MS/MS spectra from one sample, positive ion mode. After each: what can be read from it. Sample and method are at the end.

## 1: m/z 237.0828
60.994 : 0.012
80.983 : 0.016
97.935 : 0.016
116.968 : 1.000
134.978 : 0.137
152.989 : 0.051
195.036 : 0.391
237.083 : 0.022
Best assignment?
Reads as calcium adduct ion (CaC8H21O3S+). RT 739 s.

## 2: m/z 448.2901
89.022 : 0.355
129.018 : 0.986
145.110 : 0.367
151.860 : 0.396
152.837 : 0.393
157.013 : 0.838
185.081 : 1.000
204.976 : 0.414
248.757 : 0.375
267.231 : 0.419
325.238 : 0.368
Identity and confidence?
Ion formula probably C22H42NO8+. RT 729 s.

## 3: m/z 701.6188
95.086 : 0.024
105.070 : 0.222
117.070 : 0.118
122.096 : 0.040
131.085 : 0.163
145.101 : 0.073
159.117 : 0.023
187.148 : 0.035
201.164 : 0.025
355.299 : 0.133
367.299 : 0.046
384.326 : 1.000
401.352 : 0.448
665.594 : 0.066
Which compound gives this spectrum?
Assigned ions: 401.352 C26H45N2O+, 384.326 C26H42NO+, 355.299 C25H39O+, 131.085 C10H11+, 117.070 C9H9+, 105.070 C8H9+. [M+H]+ of C44H80N2O4; a weak lead is CCCCCCC(O)CCCCCCCCCCC(=O)NCc1cccc(CNC(=O)CCCCCCCCCCC(O)CCCCCC)c1 or something close to it. Likely class: Fatty Acyls. RT 740 s.
Possible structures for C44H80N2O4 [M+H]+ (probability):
- CCCCCCC(O)CCCCCCCCCCC(=O)NCc1cccc(CNC(=O)CCCCCCCCCCC(O)CCCCCC)c1 54%
- other 46%

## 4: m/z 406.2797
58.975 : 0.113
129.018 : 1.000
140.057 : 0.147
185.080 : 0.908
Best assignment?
C20H40NO7+; most likely C20H36O7 as [M+NH4]+. No structure assigned. Likely class: Carboxylic acids and derivatives. A better scan would help confirm this. RT 742 s.
Possible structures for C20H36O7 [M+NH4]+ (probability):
- CCCCCCOC(=O)C(O)(CC(=O)OCCCC)CC(=O)OCCCC 25%
- CCCCCCOC(=O)CC(O)(CC(=O)OCCCC)C(=O)OCCCC (in silico) 13%
- tributyl 2-ethoxypropane-1,2,3-tricarboxylate, CCCCOC(=O)CC(CC(=O)OCCCC)(OCC)C(=O)OCCCC 3%
- other 59%

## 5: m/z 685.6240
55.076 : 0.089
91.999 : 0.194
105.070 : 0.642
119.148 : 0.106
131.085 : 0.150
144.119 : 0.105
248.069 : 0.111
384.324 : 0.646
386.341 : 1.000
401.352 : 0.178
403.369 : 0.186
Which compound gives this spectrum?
Fragment formulas: 403.369 C26H47N2O+, 386.341 C26H44NO+, 384.324 C26H42NO+, 105.070 C8H9+. Ion formula probably C44H81N2O3+. RT 733 s.
Possible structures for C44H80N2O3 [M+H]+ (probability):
- CCCCCCCCCCCCCCCCCC(=O)NCc1cccc(CNC(=O)CCCCCCCCCCC(O)CCCCCC)c1 15%
- CCCCCCCCCCCCCCCCCC(=O)NCc1ccc(CNC(=O)CCCCCCCCCCC(O)CCCCCC)cc1 (in silico) 4%
- other 81%

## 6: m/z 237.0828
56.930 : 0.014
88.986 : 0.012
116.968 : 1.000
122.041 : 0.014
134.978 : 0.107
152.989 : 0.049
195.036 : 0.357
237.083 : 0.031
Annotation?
Reads as calcium adduct ion (CaC8H21O3S+). RT 733 s.

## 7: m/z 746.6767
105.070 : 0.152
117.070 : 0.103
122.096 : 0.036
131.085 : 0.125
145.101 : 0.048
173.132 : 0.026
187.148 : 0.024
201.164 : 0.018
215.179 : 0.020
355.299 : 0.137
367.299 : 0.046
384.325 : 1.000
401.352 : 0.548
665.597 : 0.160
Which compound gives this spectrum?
Candidate ion formulas, none certain: C46H88N3O4+ (score 0.26, explains 100%). By mass alone: 131.085 C10H11+, 117.070 C9H9+, 105.070 C8H9+. RT 734 s.

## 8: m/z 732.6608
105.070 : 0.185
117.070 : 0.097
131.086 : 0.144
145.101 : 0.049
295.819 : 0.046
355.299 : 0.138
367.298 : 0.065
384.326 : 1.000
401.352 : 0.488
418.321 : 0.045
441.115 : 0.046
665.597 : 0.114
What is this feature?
Candidate ion formulas, none certain: C45H86N3O4+ (score 0.30, explains 91%). By mass alone: 131.086 C10H11+, 117.070 C9H9+, 105.070 C8H9+. RT 733 s.

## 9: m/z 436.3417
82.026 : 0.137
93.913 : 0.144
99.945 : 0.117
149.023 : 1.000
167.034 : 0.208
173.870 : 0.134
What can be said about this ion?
Ion formula probably C26H46NO4+. Likely class: Benzene and substituted derivatives. RT 735 s.
Possible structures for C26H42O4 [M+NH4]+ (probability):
- Dinonyl phthalate, CCCCCCCCCOC(=O)c1ccccc1C(=O)OCCCCCCCCC 17%
- 2-octadecoxycarbonylbenzoic acid, CCCCCCCCCCCCCCCCCCOC(=O)c1ccccc1C(=O)O 7%
- Octyl decyl phthalate, CCCCCCCCCCOC(=O)c1ccccc1C(=O)OCCCCCCCC 5%
- bis(2-ethylheptyl) benzene-1,2-dicarboxylate, CCCCCC(CC)COC(=O)c1ccccc1C(=O)OCC(CC)CCCCC 4%
- 2-(16-methylheptadecan-7-yloxycarbonyl)benzoic acid, CCCCCCC(CCCCCCCCC(C)C)OC(=O)c1ccccc1C(=O)O 4%
- other 63%

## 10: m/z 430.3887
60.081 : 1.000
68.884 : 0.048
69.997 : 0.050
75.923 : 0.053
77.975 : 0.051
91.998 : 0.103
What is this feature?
Fragment formulas: 91.998 CH2NO4+, 60.081 C3H10N+. Ion formula probably C25H52NO4+. RT 740 s.

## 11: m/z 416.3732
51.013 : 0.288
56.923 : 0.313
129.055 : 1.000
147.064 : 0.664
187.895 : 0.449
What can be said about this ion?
Assigned ions: 147.064 C6H11O4+, 129.055 C6H9O3+. Ion formula probably C24H50NO4+. Likely class: Fatty Acyls. RT 741 s.
Possible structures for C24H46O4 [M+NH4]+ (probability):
- 6-(2-methylheptadecan-9-yloxy)-6-oxohexanoic acid, CCCCCCCCC(CCCCCCC(C)C)OC(=O)CCCCC(=O)O 24%
- 6-(2-methylheptadecan-8-yloxy)-6-oxohexanoic acid, CCCCCCCCCC(CCCCCC(C)C)OC(=O)CCCCC(=O)O 8%
- 6-octadecoxy-6-oxohexanoic acid, CCCCCCCCCCCCCCCCCCOC(=O)CCCCC(=O)O 7%
- bis(2-methyloctan-4-yl) hexanedioate, CCCCC(CC(C)C)OC(=O)CCCCC(=O)OC(CCCC)CC(C)C 4%
- 1-O-decyl 6-O-(6-methylheptyl) hexanedioate, CCCCCCCCCCOC(=O)CCCCC(=O)OCCCCCC(C)C 3%
- other 54%

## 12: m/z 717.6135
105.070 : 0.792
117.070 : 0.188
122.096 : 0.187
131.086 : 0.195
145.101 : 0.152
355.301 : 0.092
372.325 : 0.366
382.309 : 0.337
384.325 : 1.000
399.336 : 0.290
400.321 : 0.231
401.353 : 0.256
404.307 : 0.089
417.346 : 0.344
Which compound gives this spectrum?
Candidate ion formulas, none certain: C44H81N2O5+ (score 0.39, explains 96%). By mass alone: 145.101 C11H13+, 131.086 C10H11+, 122.096 C8H12N+, 117.070 C9H9+, 105.070 C8H9+. RT 735 s.

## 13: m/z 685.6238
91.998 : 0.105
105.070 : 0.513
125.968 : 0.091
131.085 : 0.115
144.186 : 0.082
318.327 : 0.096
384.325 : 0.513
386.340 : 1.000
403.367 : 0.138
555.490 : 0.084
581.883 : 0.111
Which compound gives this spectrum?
C44H81N2O3+; most likely C44H77NO3 as [M+NH4]+. No structure assigned. A better scan would help confirm this. RT 740 s.

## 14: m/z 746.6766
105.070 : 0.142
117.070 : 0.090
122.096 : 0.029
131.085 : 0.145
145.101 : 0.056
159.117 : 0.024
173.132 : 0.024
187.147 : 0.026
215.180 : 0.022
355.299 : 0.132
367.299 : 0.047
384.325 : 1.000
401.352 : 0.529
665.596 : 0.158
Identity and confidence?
Candidate ion formulas, none certain: C46H88N3O4+ (score 0.21, explains 100%). By mass alone: 145.101 C11H13+, 131.085 C10H11+, 117.070 C9H9+, 105.070 C8H9+. RT 741 s.

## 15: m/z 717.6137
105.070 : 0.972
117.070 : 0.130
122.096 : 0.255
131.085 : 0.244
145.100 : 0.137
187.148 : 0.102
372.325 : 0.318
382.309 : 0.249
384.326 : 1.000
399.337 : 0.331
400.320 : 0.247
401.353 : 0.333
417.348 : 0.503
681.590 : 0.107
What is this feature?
Candidate ion formulas, none certain: C44H81N2O5+ (score 0.26, explains 88%). Precursor loses 2 H2O to 681.590. By mass alone: 145.100 C11H13+, 131.085 C10H11+, 122.096 C8H12N+, 117.070 C9H9+, 105.070 C8H9+. RT 729 s.

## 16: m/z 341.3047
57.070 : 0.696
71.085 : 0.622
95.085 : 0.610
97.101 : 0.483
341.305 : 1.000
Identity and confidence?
Composition C21H41O3+; not identified further. RT 735 s.

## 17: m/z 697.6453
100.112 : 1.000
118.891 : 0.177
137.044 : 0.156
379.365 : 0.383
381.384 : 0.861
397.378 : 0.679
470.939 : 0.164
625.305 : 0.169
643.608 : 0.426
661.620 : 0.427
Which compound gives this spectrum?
Peaks explained: 381.384 C24H49N2O+, 100.112 C6H14N+. C42H85N2O5+; most likely C42H84N2O5 as [M+H]+. No structure assigned. Likely class: Fatty Acyls. RT 737 s.
Possible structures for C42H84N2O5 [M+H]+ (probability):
- CCCCCCC(O)CCCCCCCCCCC(=O)NCCCCCCNC(=O)CCCCCCCCCCC(O)CCCCCCO (in silico) 16%
- other 84%

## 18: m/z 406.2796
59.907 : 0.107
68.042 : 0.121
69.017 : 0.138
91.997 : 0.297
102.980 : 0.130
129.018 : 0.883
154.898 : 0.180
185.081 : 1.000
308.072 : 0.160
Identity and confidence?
Composition C20H40NO7+; not identified further. Likely class: Carboxylic acids and derivatives. A better scan would help confirm this. RT 729 s.

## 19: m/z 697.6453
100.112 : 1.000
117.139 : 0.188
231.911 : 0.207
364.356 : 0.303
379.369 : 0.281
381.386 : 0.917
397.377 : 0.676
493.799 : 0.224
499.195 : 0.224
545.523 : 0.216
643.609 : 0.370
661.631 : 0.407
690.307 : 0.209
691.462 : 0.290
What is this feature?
C42H85N2O5+; most likely C42H84N2O5 as [M+H]+. No structure assigned. Likely class: Fatty Acyls. RT 730 s.
Possible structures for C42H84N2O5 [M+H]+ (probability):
- CCCCCCC(O)CCCCCCCCCCC(=O)NCCCCCCNC(=O)CCCCCCCCCCC(O)CCCCCCO (in silico) 16%
- other 84%

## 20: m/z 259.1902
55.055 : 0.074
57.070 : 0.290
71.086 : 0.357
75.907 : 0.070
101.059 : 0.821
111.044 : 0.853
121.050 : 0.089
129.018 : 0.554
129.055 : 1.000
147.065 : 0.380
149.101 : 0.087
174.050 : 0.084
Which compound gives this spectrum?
Fragment formulas: 129.055 C6H9O3+, 111.044 C6H7O2+, 101.059 C5H9O2+. Likely Mono(2-ethylhexyl) adipate, CCCCC(CC)COC(=O)CCCCC(=O)O or a close isomer (C14H26O4, [M+H]+). Likely class: Fatty Acyls. RT 735 s.
Possible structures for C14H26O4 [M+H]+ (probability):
- Mono(2-ethylhexyl) adipate, CCCCC(CC)COC(=O)CCCCC(=O)O 40%
- Diisobutyl adipate, CC(C)COC(=O)CCCCC(=O)OCC(C)C 4%
- other 56%

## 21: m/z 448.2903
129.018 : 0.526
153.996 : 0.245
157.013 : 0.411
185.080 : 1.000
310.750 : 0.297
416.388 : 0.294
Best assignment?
Ion formula probably C22H42NO8+. A better scan would help confirm this. RT 742 s.
Possible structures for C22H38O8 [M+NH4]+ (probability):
- 2-(2-hexadecanoyloxy-2-oxoethyl)-2-hydroxybutanedioic acid, CCCCCCCCCCCCCCCC(=O)OC(=O)CC(O)(CC(=O)O)C(=O)O 10%
- 2-hexadecanoyloxypropane-1,2,3-tricarboxylic acid, CCCCCCCCCCCCCCCC(=O)OC(CC(=O)O)(CC(=O)O)C(=O)O 4%
- 2-(2-acetyloxy-2-oxoethyl)-2-tetradecoxybutanedioic acid, CCCCCCCCCCCCCCOC(CC(=O)O)(CC(=O)OC(C)=O)C(=O)O 3%
- other 83%

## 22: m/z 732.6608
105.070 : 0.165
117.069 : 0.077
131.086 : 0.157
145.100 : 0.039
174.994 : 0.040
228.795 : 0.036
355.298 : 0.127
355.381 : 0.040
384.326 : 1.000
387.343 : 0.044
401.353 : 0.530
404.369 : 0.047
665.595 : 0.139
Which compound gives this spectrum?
Candidate ion formulas, none certain: C43H91NO5P+ (score 0.34, explains 87%). By mass alone: 131.086 C10H11+, 117.069 C9H9+, 105.070 C8H9+. RT 739 s.

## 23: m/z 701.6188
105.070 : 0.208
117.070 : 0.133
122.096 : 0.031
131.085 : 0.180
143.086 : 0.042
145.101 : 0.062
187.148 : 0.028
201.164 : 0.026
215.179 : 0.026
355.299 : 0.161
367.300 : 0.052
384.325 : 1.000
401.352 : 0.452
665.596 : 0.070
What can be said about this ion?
[M+H]+ of C44H80N2O4; a weak lead is CCCCCCC(O)CCCCCCCCCCC(=O)NCc1cccc(CNC(=O)CCCCCCCCCCC(O)CCCCCC)c1 or something close to it. Likely class: Fatty Acyls. RT 734 s.
Possible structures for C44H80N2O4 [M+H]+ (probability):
- CCCCCCC(O)CCCCCCCCCCC(=O)NCc1cccc(CNC(=O)CCCCCCCCCCC(O)CCCCCC)c1 54%
- other 46%

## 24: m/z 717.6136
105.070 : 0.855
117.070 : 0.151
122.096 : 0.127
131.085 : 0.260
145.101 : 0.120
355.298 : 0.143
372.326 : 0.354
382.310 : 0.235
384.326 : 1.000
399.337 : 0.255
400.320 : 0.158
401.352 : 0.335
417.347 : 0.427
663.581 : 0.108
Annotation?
Candidate ion formulas, none certain: C44H81N2O5+ (score 0.26, explains 91%). Precursor loses 3 H2O to 663.581. By mass alone: 145.101 C11H13+, 131.085 C10H11+, 122.096 C8H12N+, 117.070 C9H9+, 105.070 C8H9+. RT 741 s.

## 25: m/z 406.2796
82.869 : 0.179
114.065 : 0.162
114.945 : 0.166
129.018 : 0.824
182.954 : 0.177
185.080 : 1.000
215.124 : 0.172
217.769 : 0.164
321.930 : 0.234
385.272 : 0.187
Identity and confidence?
C20H40NO7+; most likely C20H36O7 as [M+NH4]+. No structure assigned. Likely class: Carboxylic acids and derivatives. A better scan would help confirm this. RT 735 s.
Possible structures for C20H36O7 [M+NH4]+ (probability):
- CCCCCCOC(=O)C(O)(CC(=O)OCCCC)CC(=O)OCCCC 25%
- CCCCCCOC(=O)CC(O)(CC(=O)OCCCC)C(=O)OCCCC (in silico) 13%
- tributyl 2-ethoxypropane-1,2,3-tricarboxylate, CCCCOC(=O)CC(CC(=O)OCCCC)(OCC)C(=O)OCCCC 3%
- other 59%

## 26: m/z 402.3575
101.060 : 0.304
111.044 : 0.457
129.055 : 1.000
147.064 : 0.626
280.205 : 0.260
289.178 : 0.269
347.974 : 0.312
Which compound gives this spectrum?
C23H48NO4+; most likely C23H44O4 as [M+NH4]+. No structure assigned. Likely class: Fatty Acyls. RT 732 s.
Possible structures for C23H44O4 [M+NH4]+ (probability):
- 6-heptadecan-9-yloxy-6-oxohexanoic acid, CCCCCCCCC(CCCCCCCC)OC(=O)CCCCC(=O)O 30%
- other 70%

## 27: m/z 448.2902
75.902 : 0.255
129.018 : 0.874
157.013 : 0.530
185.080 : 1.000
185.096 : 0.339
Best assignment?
Ion formula probably C22H42NO8+. A better scan would help confirm this. RT 736 s.
Possible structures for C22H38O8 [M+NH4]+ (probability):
- 2-(2-acetyloxy-2-oxoethyl)-2-tetradecoxybutanedioic acid, CCCCCCCCCCCCCCOC(CC(=O)O)(CC(=O)OC(C)=O)C(=O)O 9%
- 2-(2-hexadecanoyloxy-2-oxoethyl)-2-hydroxybutanedioic acid, CCCCCCCCCCCCCCCC(=O)OC(=O)CC(O)(CC(=O)O)C(=O)O 5%
- 2-hexadecanoyloxypropane-1,2,3-tricarboxylic acid, CCCCCCCCCCCCCCCC(=O)OC(CC(=O)O)(CC(=O)O)C(=O)O 3%
- other 83%

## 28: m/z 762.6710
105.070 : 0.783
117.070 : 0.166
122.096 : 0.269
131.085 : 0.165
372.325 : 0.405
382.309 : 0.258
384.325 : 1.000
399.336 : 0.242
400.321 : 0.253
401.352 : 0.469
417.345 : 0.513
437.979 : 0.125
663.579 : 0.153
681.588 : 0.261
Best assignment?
By mass alone: 131.085 C10H11+, 122.096 C8H12N+, 117.070 C9H9+, 105.070 C8H9+. RT 729 s.

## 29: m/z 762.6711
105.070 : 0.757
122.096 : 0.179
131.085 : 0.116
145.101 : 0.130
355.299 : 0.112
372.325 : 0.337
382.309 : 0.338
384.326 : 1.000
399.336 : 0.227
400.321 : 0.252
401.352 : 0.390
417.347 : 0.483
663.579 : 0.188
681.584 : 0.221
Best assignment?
By mass alone: 145.101 C11H13+, 131.085 C10H11+, 122.096 C8H12N+, 105.070 C8H9+. RT 736 s.

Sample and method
Organism: Homo sapiens
Mass spectrometer: Thermo Q Exactive Orbitrap
Time: 24 hours
Material: lung cancer cells
Method: reversed phase C30, positive mode
Genotype: wild type
Strain: A549
Sample: treatment: 10pc FBS and [U-13C6] glucose
Project: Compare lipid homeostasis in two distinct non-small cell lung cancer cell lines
